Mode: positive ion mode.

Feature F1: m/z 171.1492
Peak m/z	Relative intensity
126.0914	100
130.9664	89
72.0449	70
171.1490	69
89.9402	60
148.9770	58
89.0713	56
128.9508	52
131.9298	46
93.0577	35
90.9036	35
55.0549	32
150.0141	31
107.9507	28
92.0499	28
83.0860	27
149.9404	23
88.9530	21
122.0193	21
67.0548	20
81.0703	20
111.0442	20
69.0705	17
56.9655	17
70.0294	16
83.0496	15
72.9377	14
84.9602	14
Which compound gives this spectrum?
Ion formula probably C9H19N2O+. A better scan would help confirm this. It comes off at 1.4 min.

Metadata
Species: Mus musculus
Mass spectrometer: Q Exactive
Method: C8 column, positive mode, Q Exactive
Latitude and longitude as deposited: 35.19 N, 97.44 W
Treatment: vehicle
Material: heart slices
Extract: methanol-water (1:1)
Title: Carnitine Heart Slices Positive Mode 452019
